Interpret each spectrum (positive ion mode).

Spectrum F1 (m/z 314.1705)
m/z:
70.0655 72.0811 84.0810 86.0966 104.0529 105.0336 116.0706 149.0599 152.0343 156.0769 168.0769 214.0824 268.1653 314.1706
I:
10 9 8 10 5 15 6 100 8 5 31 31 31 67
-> Tentative composition C14H24N3O5+. Another ion of the same compound would help confirm this. It comes off at 1.1 min.
Fragment ions: 70.0655 = C4H8N+; 72.0811 = C4H10N+; 84.0810 = C5H10N+; 86.0966 = C5H12N+; 105.0336 = C7H5O+; 116.0706 = C5H10NO2+; 149.0599 = C9H9O2+; 152.0343 = C7H6NO3+; 156.0769 = C6H10N3O2+; 168.0769 = C7H10N3O2+; 214.0824 = C8H12N3O4+; 268.1653 = C13H22N3O3+ loss of CH2O2; 314.1706 = precursor

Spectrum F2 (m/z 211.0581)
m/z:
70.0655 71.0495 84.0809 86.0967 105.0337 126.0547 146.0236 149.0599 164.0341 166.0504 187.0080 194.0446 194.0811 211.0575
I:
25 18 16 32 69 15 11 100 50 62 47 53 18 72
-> By mass alone: 71.0495 C4H7O+. It comes off at 1.2 min.

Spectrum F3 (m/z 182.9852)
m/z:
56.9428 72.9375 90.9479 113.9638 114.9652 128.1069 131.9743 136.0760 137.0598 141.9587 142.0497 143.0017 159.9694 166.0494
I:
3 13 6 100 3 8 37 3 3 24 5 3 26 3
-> Likely inorganic or metal-containing ion. It comes off at 1.3 min.

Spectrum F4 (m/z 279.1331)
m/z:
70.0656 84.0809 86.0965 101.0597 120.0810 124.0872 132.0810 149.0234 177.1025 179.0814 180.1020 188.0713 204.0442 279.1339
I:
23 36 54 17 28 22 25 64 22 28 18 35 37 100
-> By mass alone: 132.0810 C9H10N+, 120.0810 C8H10N+, 101.0597 C5H9O2+, 86.0965 C5H12N+, 84.0809 C5H10N+, 70.0656 C4H8N+. Possible markers: 120.0810 (phenylalanine immonium), 86.0965 (leucine or isoleucine immonium), 84.0809 (lysine or pipecolate immonium). It comes off at 1.1 min.

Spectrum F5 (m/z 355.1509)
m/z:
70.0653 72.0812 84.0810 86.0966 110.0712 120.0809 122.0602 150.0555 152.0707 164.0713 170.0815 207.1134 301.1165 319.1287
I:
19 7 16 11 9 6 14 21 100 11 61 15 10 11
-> Likely formula C16H22N2O7 ([M+H]+, ion C16H23N2O7+). It comes off at 1.1 min.
Fragment ions: 70.0653 = C4H8N+; 72.0812 = C4H10N+; 84.0810 = C5H10N+; 86.0966 = C5H12N+; 120.0809 = C8H10N+; 122.0602 = C7H8NO+; 150.0555 = C8H8NO2+; 152.0707 = C8H10NO2+; 164.0713 = C9H10NO2+; 170.0815 = C8H12NO3+; 207.1134 = C11H15N2O2+; 301.1165 = C13H19NO7+•; 319.1287 = C16H19N2O5+ loss of 2 H2O

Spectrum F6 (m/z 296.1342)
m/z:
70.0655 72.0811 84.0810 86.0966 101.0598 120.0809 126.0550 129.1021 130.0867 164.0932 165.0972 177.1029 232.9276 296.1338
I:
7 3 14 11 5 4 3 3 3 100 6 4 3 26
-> Tentatively N6,N6-Dimethyladenosine, CN(C)c1ncnc2c1ncn2C1OC(CO)C(O)C1O or a related isomer (C12H17N5O4, [M+H]+). Likely class: Purine nucleosides. It comes off at 1.2 min.
Fragment ions: 70.0655 = C4H8N+; 84.0810 = C5H10N+; 86.0966 = C5H12N+; 101.0598 = C5H9O2+; 120.0809 = C8H10N+; 164.0932 = C7H10N5+; 296.1338 = precursor
Ranked candidates for C12H17N5O4 [M+H]+: n6-ethyladenosine, CCNc1ncnc2c1ncn2C1OC(CO)C(O)C1O, p=0.30; N6,N6-Dimethyladenosine, CN(C)c1ncnc2c1ncn2C1OC(CO)C(O)C1O, p=0.07; not listed, p=0.63

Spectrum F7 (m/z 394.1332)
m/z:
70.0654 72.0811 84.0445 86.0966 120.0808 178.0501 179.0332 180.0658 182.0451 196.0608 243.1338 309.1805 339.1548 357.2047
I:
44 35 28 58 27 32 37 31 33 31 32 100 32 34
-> Likely formula C15H23NO11 ([M+H]+, ion C15H24NO11+). A better scan would help confirm this. It comes off at 1.1 min.
Fragment ions: 70.0654 = C4H8N+; 72.0811 = C4H10N+; 84.0445 = C4H6NO+; 86.0966 = C5H12N+; 120.0808 = C8H10N+; 178.0501 = C9H8NO3+; 179.0332 = C9H7O4+; 180.0658 = C9H10NO3+; 182.0451 = C8H8NO4+; 196.0608 = C9H10NO4+
Ranked candidates for C15H23NO11 [M+H]+: CC(=O)NC1C(O)CC(O)(C(=O)O)OC1C(OC(C)=O)C(O)COC(C)=O, p=0.19; CC(=O)NC1C(O)CC(O)(C(=O)O)OC1C(O)C(COC(C)=O)OC(C)=O, p=0.05; CC(=O)OCC(O)C(O)C1OC(O)(C(=O)O)C(C(C)=O)C(OC(C)=O)C1N, p=0.03; CC(=O)NC(C(O)CC(=O)C(=O)O)C(O)C(O)C(COC(C)=O)OC(C)=O, p=0.03; CC(=O)NC(C(O)CC(=O)C(=O)O)C(O)C(OC(C)=O)C(O)COC(C)=O, p=0.03; not listed, p=0.67

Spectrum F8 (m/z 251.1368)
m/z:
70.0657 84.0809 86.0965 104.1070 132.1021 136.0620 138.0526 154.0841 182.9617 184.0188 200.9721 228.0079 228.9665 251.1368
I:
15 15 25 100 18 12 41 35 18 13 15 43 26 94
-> Likely formula C11H20N2O3 ([M+Na]+, ion C11H20N2NaO3+). Likely class: Carboxylic acids and derivatives. A better scan would help confirm this. It comes off at 1.3 min.
Fragment ions: 70.0657 = C4H8N+; 84.0809 = C5H10N+; 86.0965 = C5H12N+; 104.1070 = C5H14NO+; 132.1021 = C6H14NO2+; 138.0526 = C5H9NNaO2+; 154.0841 = C6H13NNaO2+ loss of C5H7NO; 251.1368 = precursor

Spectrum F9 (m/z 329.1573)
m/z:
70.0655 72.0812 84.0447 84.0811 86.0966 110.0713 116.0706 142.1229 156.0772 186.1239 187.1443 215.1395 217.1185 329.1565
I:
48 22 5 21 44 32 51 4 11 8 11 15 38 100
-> By mass alone: 142.1229 C8H16NO+, 116.0706 C5H10NO2+, 110.0713 C5H8N3+, 86.0966 C5H12N+, 84.0811 C5H10N+, 84.0447 C4H6NO+, 72.0812 C4H10N+, 70.0655 C4H8N+. Possible markers: 110.0713 (histidine immonium), 86.0966 (leucine or isoleucine immonium), 84.0811 (lysine or pipecolate immonium). Ranked ion formulas (unconfirmed): C12H21N6O5+ (score 0.18, explains 97%). It comes off at 1.1 min.

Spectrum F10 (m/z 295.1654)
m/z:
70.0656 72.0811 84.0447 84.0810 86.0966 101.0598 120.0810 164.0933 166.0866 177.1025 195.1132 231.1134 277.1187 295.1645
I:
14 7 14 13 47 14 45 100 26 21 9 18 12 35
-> The ion is C15H23N2O4+. Likely class: Carboxylic acids and derivatives. It comes off at 1.2 min.
Fragment ions: 70.0656 = C4H8N+; 72.0811 = C4H10N+; 84.0447 = C4H6NO+; 84.0810 = C5H10N+; 86.0966 = C5H12N+; 101.0598 = C5H9O2+; 120.0810 = C8H10N+; 166.0866 = C9H12NO2+; 177.1025 = C10H13N2O+; 195.1132 = C10H15N2O2+; 231.1134 = C13H15N2O2+ loss of C2H8O2; 295.1645 = precursor

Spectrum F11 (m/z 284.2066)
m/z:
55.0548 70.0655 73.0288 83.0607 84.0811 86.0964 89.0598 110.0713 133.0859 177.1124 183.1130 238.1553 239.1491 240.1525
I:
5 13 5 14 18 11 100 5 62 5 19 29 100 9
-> Likely formula C12H26O6 ([M+NH4]+, ion C12H30NO6+). Likely class: Organooxygen compounds. A better scan would help confirm this. It comes off at 1.1 min.
Fragment ions: 55.0548 = C4H7+; 73.0288 = C3H5O2+; 89.0598 = C4H9O2+; 239.1491 = C10H23O6+ loss of C2H7N
Ranked candidates for C12H26O6 [M+NH4]+: 3,6,9,12,15-Pentaoxaheptadecan-1-ol, CCOCCOCCOCCOCCOCCO, p=0.49; not listed, p=0.51

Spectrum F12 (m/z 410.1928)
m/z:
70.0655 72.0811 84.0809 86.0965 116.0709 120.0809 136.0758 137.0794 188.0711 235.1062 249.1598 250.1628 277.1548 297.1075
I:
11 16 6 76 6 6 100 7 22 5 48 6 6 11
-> Likely formula C19H27N3O7 ([M+H]+, ion C19H28N3O7+). Likely class: Polypeptides. It comes off at 1.1 min.
Fragment ions: 70.0655 = C4H8N+; 72.0811 = C4H10N+; 84.0809 = C5H10N+; 86.0965 = C5H12N+; 116.0709 = C5H10NO2+; 120.0809 = C8H10N+; 136.0758 = C8H10NO+; 188.0711 = C11H10NO2+; 249.1598 = C14H21N2O2+; 277.1548 = C15H21N2O3+; 297.1075 = C13H17N2O6+
Ranked candidates for C19H27N3O7 [M+H]+: Leu-Tyr-Asp, CC(C)CC(N)C(=O)NC(Cc1ccc(O)cc1)C(=O)NC(CC(=O)O)C(=O)O, p=0.25; Ile-Tyr-Asp, CCC(C)C(N)C(=O)NC(Cc1ccc(O)cc1)C(=O)NC(CC(=O)O)C(=O)O, p=0.06; not listed, p=0.69

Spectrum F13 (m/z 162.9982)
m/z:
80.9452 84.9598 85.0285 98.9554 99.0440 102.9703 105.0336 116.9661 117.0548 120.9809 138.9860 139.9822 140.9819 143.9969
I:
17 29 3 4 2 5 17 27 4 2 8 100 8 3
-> Likely inorganic or metal-containing ion. A better scan would help confirm this. It comes off at 1.2 min.

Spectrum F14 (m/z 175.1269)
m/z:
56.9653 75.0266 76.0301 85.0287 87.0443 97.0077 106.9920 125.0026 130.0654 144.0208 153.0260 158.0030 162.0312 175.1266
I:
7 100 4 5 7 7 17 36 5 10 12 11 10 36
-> Tentative composition C8H19N2S+. It comes off at 1.2 min.
Fragment ions: 75.0266 = C3H7S+; 175.1266 = precursor
Ranked candidates for C8H18N2S [M+H]+: N-(2-methylsulfanylethyl)piperidin-4-amine, CSCCNC1CCNCC1, p=0.39; not listed, p=0.61

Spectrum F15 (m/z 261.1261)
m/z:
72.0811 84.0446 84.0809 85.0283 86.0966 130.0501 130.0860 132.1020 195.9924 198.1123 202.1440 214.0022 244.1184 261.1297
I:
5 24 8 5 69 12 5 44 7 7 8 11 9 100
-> By mass alone: 132.1020 C6H14NO2+, 130.0501 C5H8NO3+, 86.0966 C5H12N+, 85.0283 C4H5O2+, 84.0809 C5H10N+, 84.0446 C4H6NO+, 72.0811 C4H10N+. Possible markers: 86.0966 (leucine or isoleucine immonium), 84.0446 (glutamate or glutamine fragment). Ranked ion formulas (unconfirmed): C11H21N2O3S+ (score 0.33, explains 79%). It comes off at 1.2 min.

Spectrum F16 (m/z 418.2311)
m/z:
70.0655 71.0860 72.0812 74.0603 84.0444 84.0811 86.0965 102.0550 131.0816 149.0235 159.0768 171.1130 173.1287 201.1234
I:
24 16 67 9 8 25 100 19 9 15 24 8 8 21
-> By mass alone: 173.1287 C8H17N2O2+, 171.1130 C8H15N2O2+, 159.0768 C6H11N2O3+, 131.0816 C5H11N2O2+, 102.0550 C4H8NO2+, 86.0965 C5H12N+, 84.0811 C5H10N+, 84.0444 C4H6NO+, 74.0603 C3H8NO+, 72.0812 C4H10N+, 71.0860 C5H11+, 70.0655 C4H8N+. Possible markers: 86.0965 (leucine or isoleucine immonium), 84.0811 (lysine or pipecolate immonium), 70.0655 (proline immonium). It comes off at 1.3 min.

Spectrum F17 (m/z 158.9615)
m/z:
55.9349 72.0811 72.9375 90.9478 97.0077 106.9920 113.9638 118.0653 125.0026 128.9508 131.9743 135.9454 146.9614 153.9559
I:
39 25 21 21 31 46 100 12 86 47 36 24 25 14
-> Likely inorganic or metal-containing ion. It comes off at 1.2 min.

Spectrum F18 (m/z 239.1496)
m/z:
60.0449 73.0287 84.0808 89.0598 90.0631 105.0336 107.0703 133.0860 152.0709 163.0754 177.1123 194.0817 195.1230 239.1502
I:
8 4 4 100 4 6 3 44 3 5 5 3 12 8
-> Likely pentaethylene glycol, OCCOCCOCCOCCOCCO or a close isomer (C10H22O6, [M+H]+). Likely class: Organooxygen compounds. It comes off at 1.2 min.
Fragment ions: 89.0598 = C4H9O2+; 105.0336 = C7H5O+; 177.1123 = C8H17O4+ loss of C2H6O2; 195.1230 = C8H19O5+ loss of C2H4O; 239.1502 = precursor
Ranked candidates for C10H22O6 [M+H]+: pentaethylene glycol, OCCOCCOCCOCCOCCO, p=0.40; not listed, p=0.60

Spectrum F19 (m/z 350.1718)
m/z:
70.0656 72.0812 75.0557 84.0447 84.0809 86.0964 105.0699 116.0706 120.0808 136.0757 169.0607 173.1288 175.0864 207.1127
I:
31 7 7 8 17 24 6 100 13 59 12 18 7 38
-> Tentatively Ala-Tyr-Pro, CC(N)C(=O)NC(Cc1ccc(O)cc1)C(=O)N1CCCC1C(=O)O or a related isomer (C17H23N3O5, [M+H]+). Likely class: Carboxylic acids and derivatives. It comes off at 1.1 min.
Fragment ions: 70.0656 = C4H8N+; 72.0812 = C4H10N+; 75.0557 = C2H7N2O+; 84.0447 = C4H6NO+; 84.0809 = C5H10N+; 86.0964 = C5H12N+; 105.0699 = C8H9+; 116.0706 = C5H10NO2+; 120.0808 = C8H10N+; 136.0757 = C8H10NO+; 169.0607 = C7H9N2O3+; 173.1288 = C8H17N2O2+; 175.0864 = C10H11N2O+; 207.1127 = C11H15N2O2+
Ranked candidates for C17H23N3O5 [M+H]+: Ala-Tyr-Pro, CC(N)C(=O)NC(Cc1ccc(O)cc1)C(=O)N1CCCC1C(=O)O, p=0.10; not listed, p=0.90

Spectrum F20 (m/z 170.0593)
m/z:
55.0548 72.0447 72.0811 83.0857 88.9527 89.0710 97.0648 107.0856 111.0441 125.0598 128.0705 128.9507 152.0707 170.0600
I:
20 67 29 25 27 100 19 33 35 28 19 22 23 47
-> The ion is C11H8NO+. May be an in-source fragment. Much of the strong signal is not assigned to this ion. It comes off at 1.1 min.

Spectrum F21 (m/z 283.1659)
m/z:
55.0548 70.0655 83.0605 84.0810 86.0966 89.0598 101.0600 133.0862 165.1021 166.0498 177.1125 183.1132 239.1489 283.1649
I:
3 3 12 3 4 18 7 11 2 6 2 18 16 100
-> Tentative composition C14H23N2O4+. A better scan would help confirm this. It comes off at 1.3 min.
Fragment ions: 55.0548 = C4H7+; 70.0655 = C4H8N+; 83.0605 = C4H7N2+; 84.0810 = C5H10N+; 86.0966 = C5H12N+; 101.0600 = C5H9O2+; 165.1021 = C9H13N2O+; 166.0498 = C8H8NO3+; 183.1132 = C9H15N2O2+; 283.1649 = precursor

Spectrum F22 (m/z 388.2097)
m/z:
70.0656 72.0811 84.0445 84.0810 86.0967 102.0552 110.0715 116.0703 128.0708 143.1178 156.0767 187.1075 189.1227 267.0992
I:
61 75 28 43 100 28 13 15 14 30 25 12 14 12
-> By mass alone: 156.0767 C6H10N3O2+, 128.0708 C6H10NO2+, 116.0703 C5H10NO2+, 102.0552 C4H8NO2+, 86.0967 C5H12N+, 84.0810 C5H10N+, 84.0445 C4H6NO+, 72.0811 C4H10N+, 70.0656 C4H8N+. Possible markers: 86.0967 (leucine or isoleucine immonium), 84.0810 (lysine or pipecolate immonium), 84.0445 (glutamate or glutamine fragment). It comes off at 1.3 min.

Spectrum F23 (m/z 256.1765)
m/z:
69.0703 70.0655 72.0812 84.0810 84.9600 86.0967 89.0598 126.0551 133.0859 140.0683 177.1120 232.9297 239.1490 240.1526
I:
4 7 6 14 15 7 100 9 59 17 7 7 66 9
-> [M+NH4]+ of C10H22O6, probably pentaethylene glycol, OCCOCCOCCOCCOCCO. Likely class: Organooxygen compounds. It comes off at 1.2 min.
Fragment ions: 69.0703 = C5H9+; 89.0598 = C4H9O2+; 177.1120 = C8H17O4+ loss of C2H9NO2; 239.1490 = C10H23O6+ loss of NH3
Ranked candidates for C10H22O6 [M+NH4]+: pentaethylene glycol, OCCOCCOCCOCCOCCO, p=0.79; not listed, p=0.21

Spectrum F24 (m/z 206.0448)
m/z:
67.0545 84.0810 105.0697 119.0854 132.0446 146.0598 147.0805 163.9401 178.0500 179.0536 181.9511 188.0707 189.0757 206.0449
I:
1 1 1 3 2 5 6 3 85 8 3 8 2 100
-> [M+H]+ of C10H7NO4, probably xanthurenic acid, O=C(O)c1cc(O)c2cccc(O)c2n1. Likely class: Quinolines and derivatives. It comes off at 1.3 min.
Fragment ions: 178.0500 = C9H8NO3+ loss of CO; 206.0449 = precursor
Ranked candidates for C10H7NO4 [M+H]+: xanthurenic acid, O=C(O)c1cc(O)c2cccc(O)c2n1, p=0.72; not listed, p=0.28

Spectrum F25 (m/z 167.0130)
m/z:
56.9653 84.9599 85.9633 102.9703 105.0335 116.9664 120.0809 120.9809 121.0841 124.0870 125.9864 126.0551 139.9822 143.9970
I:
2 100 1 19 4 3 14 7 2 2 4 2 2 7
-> Likely calcium adduct ion: CaC5H7N2O2+. It comes off at 1.3 min.

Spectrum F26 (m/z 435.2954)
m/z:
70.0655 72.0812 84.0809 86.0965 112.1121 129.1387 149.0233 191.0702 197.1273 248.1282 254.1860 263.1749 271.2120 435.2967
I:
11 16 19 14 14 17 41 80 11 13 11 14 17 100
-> Tentative composition C23H39N4O4+. A better scan would help confirm this. It comes off at 1.3 min.
Fragment ions: 70.0655 = C4H8N+; 72.0812 = C4H10N+; 84.0809 = C5H10N+; 86.0965 = C5H12N+; 112.1121 = C7H14N+; 129.1387 = C7H17N2+; 149.0233 = C8H5O3+; 191.0702 = C11H11O3+; 248.1282 = C14H18NO3+; 254.1860 = C13H24N3O2+; 263.1749 = C15H23N2O2+; 271.2120 = C13H27N4O2+; 435.2967 = precursor

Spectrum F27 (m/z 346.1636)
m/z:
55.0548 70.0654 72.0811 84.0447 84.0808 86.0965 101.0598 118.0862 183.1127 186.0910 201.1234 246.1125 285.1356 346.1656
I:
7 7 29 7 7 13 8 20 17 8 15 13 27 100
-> By mass alone: 118.0862 C5H12NO2+, 101.0598 C5H9O2+, 86.0965 C5H12N+, 84.0808 C5H10N+, 84.0447 C4H6NO+, 72.0811 C4H10N+, 70.0654 C4H8N+, 55.0548 C4H7+. Possible markers: 86.0965 (leucine or isoleucine immonium), 84.0808 (lysine or pipecolate immonium), 84.0447 (glutamate or glutamine fragment). It comes off at 1.1 min.

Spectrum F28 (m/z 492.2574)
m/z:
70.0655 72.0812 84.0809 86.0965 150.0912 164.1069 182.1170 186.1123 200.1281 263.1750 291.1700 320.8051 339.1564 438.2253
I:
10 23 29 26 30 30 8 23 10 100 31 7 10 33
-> Neutral losses: 3 H2O to 438.2253. By mass alone: 86.0965 C5H12N+, 84.0809 C5H10N+, 72.0812 C4H10N+, 70.0655 C4H8N+. Possible markers: 86.0965 (leucine or isoleucine immonium), 84.0809 (lysine or pipecolate immonium). It comes off at 1.1 min.

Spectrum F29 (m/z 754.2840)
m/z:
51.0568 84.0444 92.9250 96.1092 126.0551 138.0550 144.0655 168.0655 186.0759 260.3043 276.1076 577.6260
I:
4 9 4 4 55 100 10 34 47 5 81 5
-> Tentatively CC(=O)NC1C(OC2C(CO)OC(O)C(NC(C)=O)C2OC(C)C(=O)O)OC(CO)C(OC2OC(CO)C(O)C(OC(C)C(=O)O)C2NC(C)=O)C1O or a related isomer (C30H49N3O20, [M+H-H2O]+). Likely class: Organooxygen compounds. It comes off at 1.2 min.
Fragment ions: 84.0444 = C4H6NO+; 126.0551 = C6H8NO2+; 138.0550 = C7H8NO2+; 144.0655 = C6H10NO3+; 168.0655 = C8H10NO3+; 186.0759 = C8H12NO4+; 276.1076 = C11H18NO7+
Ranked candidates for C30H49N3O20 [M+H-H2O]+: CC(=O)NC1C(OC2C(CO)OC(O)C(NC(C)=O)C2OC(C)C(=O)O)OC(CO)C(OC2OC(CO)C(O)C(OC(C)C(=O)O)C2NC(C)=O)C1O, p=0.23; not listed, p=0.77

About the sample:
Species: Mus musculus
Acquired on: Q Exactive
This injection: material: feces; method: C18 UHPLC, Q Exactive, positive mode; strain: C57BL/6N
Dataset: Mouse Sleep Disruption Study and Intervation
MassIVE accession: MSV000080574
